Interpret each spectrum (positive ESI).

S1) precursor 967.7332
227.200 <100> <C14H27O2+>
283.263 <98> <C18H35O2+>
255.232 <52> <C16H31O2+>
284.266 <19>
228.204 <15>
89.060 <12>
113.060 <9> <C6H9O2+>
256.235 <9>
95.086 <8> <C7H11+>
87.045 <8> <C4H7O2+>
81.071 <7> <C6H9+>
91.058 <6>
71.086 <6> <C5H11+>
117.091 <5> <C6H13O2+>
109.102 <5> <C8H13+>
85.102 <5> <C6H13+>
83.086 <5> <C6H11+>
238.253 <4>
133.086 <4>
69.071 <4>
115.076 <4>
299.061 <4>
149.023 <4>
97.102 <4>
73.029 <3>
67.055 <3>
100.076 <3>
225.043 <3>
579.493 <3>
167.056 <3>
105.034 <3>
359.028 <2>
99.081 <2>
121.101 <2>
285.009 <2>
123.117 <2>
Ion formula probably C52H103O15+. Another ion of the same compound would help confirm this. Confidence 0.60. RT 50.1 min.

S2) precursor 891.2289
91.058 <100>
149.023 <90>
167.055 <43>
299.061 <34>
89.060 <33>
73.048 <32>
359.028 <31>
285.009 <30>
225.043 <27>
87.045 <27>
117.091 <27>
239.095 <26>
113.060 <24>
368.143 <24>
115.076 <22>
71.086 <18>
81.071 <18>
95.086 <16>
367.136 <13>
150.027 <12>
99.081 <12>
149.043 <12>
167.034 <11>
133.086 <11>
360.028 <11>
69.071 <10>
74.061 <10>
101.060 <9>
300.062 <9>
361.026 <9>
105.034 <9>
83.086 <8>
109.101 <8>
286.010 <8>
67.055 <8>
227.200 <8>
By mass alone: 89.060 C4H9O2+, 87.045 C4H7O2+, 83.086 C6H11+, 81.071 C6H9+, 74.061 C3H8NO+, 71.086 C5H11+, 69.071 C5H9+, 67.055 C5H7+. RT 50.2 min.

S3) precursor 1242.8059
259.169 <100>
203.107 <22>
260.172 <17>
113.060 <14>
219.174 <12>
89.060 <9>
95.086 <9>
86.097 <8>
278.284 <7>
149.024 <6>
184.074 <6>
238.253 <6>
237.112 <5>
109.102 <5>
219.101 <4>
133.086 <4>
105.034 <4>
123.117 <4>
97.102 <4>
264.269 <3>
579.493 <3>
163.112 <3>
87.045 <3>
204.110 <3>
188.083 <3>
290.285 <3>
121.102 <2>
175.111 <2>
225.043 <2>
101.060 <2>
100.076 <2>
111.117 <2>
By mass alone: 89.060 C4H9O2+, 86.097 C5H12N+. RT 50.1 min.

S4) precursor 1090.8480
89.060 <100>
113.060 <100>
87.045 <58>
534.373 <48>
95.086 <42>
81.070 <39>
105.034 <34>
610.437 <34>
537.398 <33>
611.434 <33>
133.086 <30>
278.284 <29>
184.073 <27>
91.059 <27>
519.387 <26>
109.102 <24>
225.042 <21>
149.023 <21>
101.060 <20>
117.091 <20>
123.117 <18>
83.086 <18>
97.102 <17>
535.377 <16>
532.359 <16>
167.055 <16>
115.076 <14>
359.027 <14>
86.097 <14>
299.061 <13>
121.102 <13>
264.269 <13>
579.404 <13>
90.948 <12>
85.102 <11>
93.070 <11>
By mass alone: 97.102 C7H13+, 89.060 C4H9O2+, 87.045 C4H7O2+, 86.097 C5H12N+, 85.102 C6H13+, 83.086 C6H11+. RT 50.1 min.

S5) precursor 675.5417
227.200 <100> <C14H27O2+>
255.232 <98> <C16H31O2+>
59.050 <33> <C3H7O+>
256.235 <19>
228.204 <16>
57.034 <6> <C3H5O+>
87.045 <6> <C4H7O2+>
117.091 <5> <C6H13O2+>
290.284 <5>
57.071 <4> <C4H9+>
173.132 <4>
115.076 <4>
71.086 <3>
95.086 <3>
99.081 <2>
81.071 <2>
Ion formula probably C38H75O9+. Another ion of the same compound would help confirm this. Confidence 0.88. RT 50.1 min.

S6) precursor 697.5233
59.050 <100> <C3H7O+>
697.521 <79> <C38H74NaO9+ (precursor)>
117.091 <17> <C6H13O2+>
57.034 <17> <C3H5O+>
87.045 <16> <C4H7O2+>
227.200 <12> <C14H27O2+>
115.076 <11> <C6H11O2+>
278.284 <8>
89.060 <7>
256.235 <7>
99.081 <6> <C6H11O+>
162.112 <6>
228.204 <6>
81.070 <5> <C6H9+>
255.231 <5> <C16H31O2+>
175.133 <4>
97.065 <4>
71.086 <4>
57.071 <4>
229.206 <3>
113.060 <3>
60.053 <3>
95.086 <3>
257.239 <3>
101.096 <3>
69.071 <3>
149.023 <3>
101.060 <3>
157.122 <3>
133.086 <2>
279.288 <2>
109.102 <2>
Likely formula C38H74O9 ([M+Na]+, ion C38H74NaO9+). Another ion of the same compound would help confirm this. Confidence 0.84. RT 50.2 min.

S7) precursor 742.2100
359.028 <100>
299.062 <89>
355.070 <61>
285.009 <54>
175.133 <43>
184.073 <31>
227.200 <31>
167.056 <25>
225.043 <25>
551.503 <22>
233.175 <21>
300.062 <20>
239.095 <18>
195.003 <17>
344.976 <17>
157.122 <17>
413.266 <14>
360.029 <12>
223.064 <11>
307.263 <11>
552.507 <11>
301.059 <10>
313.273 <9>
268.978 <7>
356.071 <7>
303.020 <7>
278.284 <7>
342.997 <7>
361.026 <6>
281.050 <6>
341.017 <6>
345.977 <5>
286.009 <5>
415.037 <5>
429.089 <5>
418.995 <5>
Reads as siloxane background ion. Confidence 0.95. RT 50.3 min.

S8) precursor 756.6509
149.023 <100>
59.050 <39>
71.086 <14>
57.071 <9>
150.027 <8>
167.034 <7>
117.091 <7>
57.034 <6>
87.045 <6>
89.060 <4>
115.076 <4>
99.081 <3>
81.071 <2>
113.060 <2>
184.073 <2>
By mass alone: 87.045 C4H7O2+, 71.086 C5H11+, 59.050 C3H7O+, 57.071 C4H9+, 57.034 C3H5O+. RT 50.1 min.

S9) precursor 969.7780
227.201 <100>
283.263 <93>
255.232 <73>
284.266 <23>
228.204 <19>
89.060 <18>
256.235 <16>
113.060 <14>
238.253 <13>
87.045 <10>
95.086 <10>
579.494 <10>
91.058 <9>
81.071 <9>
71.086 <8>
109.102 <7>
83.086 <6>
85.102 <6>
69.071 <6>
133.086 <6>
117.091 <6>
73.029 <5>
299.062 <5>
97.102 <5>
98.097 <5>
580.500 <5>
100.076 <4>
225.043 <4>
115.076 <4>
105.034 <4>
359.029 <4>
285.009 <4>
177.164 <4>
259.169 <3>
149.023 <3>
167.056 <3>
By mass alone: 97.102 C7H13+, 89.060 C4H9O2+, 87.045 C4H7O2+, 85.102 C6H13+, 83.086 C6H11+, 81.071 C6H9+, 73.029 C3H5O2+, 71.086 C5H11+, 69.071 C5H9+. RT 50.1 min.

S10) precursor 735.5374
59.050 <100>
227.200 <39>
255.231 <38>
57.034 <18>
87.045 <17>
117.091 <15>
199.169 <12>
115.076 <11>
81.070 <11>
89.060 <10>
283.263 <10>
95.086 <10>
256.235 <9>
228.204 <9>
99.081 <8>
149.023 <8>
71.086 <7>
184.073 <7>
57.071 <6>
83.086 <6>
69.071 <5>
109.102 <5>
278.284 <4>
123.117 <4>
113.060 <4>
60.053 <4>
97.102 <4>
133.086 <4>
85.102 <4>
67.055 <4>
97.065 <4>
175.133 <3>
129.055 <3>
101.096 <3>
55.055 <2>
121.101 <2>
By mass alone: 89.060 C4H9O2+, 87.045 C4H7O2+, 83.086 C6H11+, 71.086 C5H11+, 69.071 C5H9+, 59.050 C3H7O+, 57.071 C4H9+, 57.034 C3H5O+. Formula candidates: C43H75O9+ (score 0.19, explains 92%). RT 50.2 min.

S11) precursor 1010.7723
227.200 <100> <C14H27O2+>
309.278 <63> <C20H37O2+>
228.204 <14>
310.282 <14>
89.060 <7>
95.086 <6> <C7H11+>
81.070 <5> <C6H9+>
113.060 <4> <C6H9O2+>
83.086 <4>
109.102 <4>
97.102 <3>
133.086 <3>
87.045 <2>
278.284 <2>
73.029 <2>
Likely CCCCCCCCC=CCCCCCCCC(=O)OCCOCCOCCOCCOCCOCCOCCOCCOCCOCCOCCOCCOC(=O)CCCCCCCCCCC or a close isomer (C54H104O15, [M+NH4]+). Confidence 0.70. RT 50.2 min.
Chance of each structure for C54H104O15 [M+NH4]+: CCCCCCCCC=CCCCCCCCC(=O)OCCOCCOCCOCCOCCOCCOCCOCCOCCOCCOCCOCCOC(=O)CCCCCCCCCCC: 0.70; other: 0.30

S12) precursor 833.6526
59.050 <100> <C3H7O+>
227.200 <99> <C14H27O2+>
307.263 <25>
81.071 <21> <C6H9+>
89.060 <19>
117.091 <19> <C6H13O2+>
87.045 <18> <C4H7O2+>
95.086 <17> <C7H11+>
228.204 <17>
149.023 <13>
115.076 <13> <C6H11O2+>
67.055 <10> <C5H7+>
113.060 <10> <C6H9O2+>
109.102 <10> <C8H13+>
69.071 <9> <C5H9+>
99.081 <8> <C6H11O+>
71.086 <6> <C5H11+>
308.266 <6>
83.086 <6> <C6H11+>
133.086 <6>
97.065 <5> <C6H9O+>
123.117 <5> <C9H15+>
91.059 <5>
219.174 <4>
60.053 <4>
101.060 <4>
93.070 <4>
107.086 <4>
97.102 <4>
175.133 <4>
73.029 <3>
121.101 <3>
101.097 <3>
79.055 <3>
85.102 <3>
105.034 <3>
Ion formula probably C47H91N2NaO6P+. The call may need more than this one scan. Confidence 0.70. RT 50.2 min.

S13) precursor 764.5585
199.169 <100> <C12H23O2+>
227.200 <93> <C14H27O2+>
255.232 <91> <C16H31O2+>
309.279 <74> <C20H37O2+>
117.091 <71> <C6H13O2+>
115.076 <61> <C6H11O2+>
171.138 <43> <C10H19O2+>
311.294 <39> <C20H39O2+>
184.073 <37> <C5H15NO4P+>
149.023 <27>
342.300 <26> <C20H40NO3+>
175.133 <25> <C9H19O3+>
113.060 <19> <C6H9O2+>
310.282 <18>
256.235 <17>
133.086 <16>
200.173 <15>
228.204 <14>
157.122 <13> <C9H17O2+>
328.284 <13> <C19H38NO3+>
109.102 <12> <C8H13+>
108.086 <11>
312.297 <10>
307.263 <9> <C20H35O2+>
233.174 <8> <C12H25O4+>
343.304 <7>
283.263 <7> <C18H35O2+>
299.061 <7>
121.101 <7> <C9H13+>
278.283 <7> <C19H36N+>
329.287 <6>
123.117 <6> <C9H15+>
179.106 <5> <C11H15O2+>
118.095 <5>
135.117 <5> <C10H15+>
225.042 <5>
A weak lead: PC O-36:6, C44H78NO7P, [M+H]+. Confidence 0.51. RT 50.2 min.

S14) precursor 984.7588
227.200 <100> <C14H27O2+>
283.263 <94> <C18H35O2+>
255.232 <34> <C16H31O2+>
284.266 <19>
228.204 <14>
89.060 <7>
256.235 <6>
95.086 <5> <C7H11+>
81.070 <4>
87.045 <3>
71.086 <3>
113.060 <3>
91.058 <3>
85.102 <3>
133.086 <3>
109.101 <3>
83.086 <2>
299.062 <2>
117.091 <2>
[M+NH4]+ of C52H102O15; a weak lead is CCCCCCCCCCCCCCCC(=O)OCCOCCOCCOCCOCCOCCOCCOCCOCCOCCOCCOCCOC(=O)CCCCCCCCCCC or something close to it. Likely class: Glycerolipids. Confidence 0.66. RT 50.1 min.
Chance of each structure for C52H102O15 [M+NH4]+: CCCCCCCCCCCCCCCC(=O)OCCOCCOCCOCCOCCOCCOCCOCCOCCOCCOCCOCCOC(=O)CCCCCCCCCCC: 0.66; other: 0.34

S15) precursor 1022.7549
89.060 <100> <C4H9O2+>
113.060 <96> <C6H9O2+>
87.045 <48> <C4H7O2+>
259.170 <41> <C17H23O2+>
278.284 <40> <C19H36N+>
81.071 <38> <C6H9+>
117.091 <33> <C6H13O2+>
133.086 <30>
95.086 <30> <C7H11+>
91.058 <26>
115.076 <23> <C6H11O2+>
105.034 <23> <C7H5O+>
149.024 <22>
109.102 <21> <C8H13+>
101.060 <21> <C5H9O2+>
225.043 <20>
299.061 <19>
73.029 <17> <C3H5O2+>
99.081 <17> <C6H11O+>
83.086 <16> <C6H11+>
173.132 <16> <C13H17+>
184.073 <15>
219.175 <15> <C15H23O+>
167.056 <14> <C5H11O6+>
264.269 <14> <C18H34N+>
74.061 <14>
121.101 <13> <C9H13+>
97.102 <13> <C7H13+>
633.349 <13>
71.086 <12> <C5H11+>
290.284 <11> <C20H36N+>
86.097 <11>
97.065 <11> <C6H9O+>
123.117 <11> <C9H15+>
107.086 <10> <C8H11+>
307.262 <10> <C20H35O2+>
Ion formula probably C51H108NO18+. The call may need more than this one scan. Confidence 0.55. RT 50.3 min.

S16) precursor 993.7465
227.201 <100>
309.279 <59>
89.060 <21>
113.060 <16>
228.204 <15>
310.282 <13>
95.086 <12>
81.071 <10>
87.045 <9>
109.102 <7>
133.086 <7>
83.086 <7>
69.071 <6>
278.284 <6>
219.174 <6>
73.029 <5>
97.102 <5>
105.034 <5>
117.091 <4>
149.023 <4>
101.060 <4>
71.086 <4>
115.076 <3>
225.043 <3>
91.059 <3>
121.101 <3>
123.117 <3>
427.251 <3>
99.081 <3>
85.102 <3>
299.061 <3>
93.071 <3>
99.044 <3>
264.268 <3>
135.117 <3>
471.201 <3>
By mass alone: 89.060 C4H9O2+, 87.045 C4H7O2+, 83.086 C6H11+, 81.071 C6H9+, 73.029 C3H5O2+, 69.071 C5H9+. RT 50.1 min.

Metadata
Organism or sample type: Theonella swinhoei
Instrument: Q Exactive
Sample: strain: yellow chemotype
Dataset: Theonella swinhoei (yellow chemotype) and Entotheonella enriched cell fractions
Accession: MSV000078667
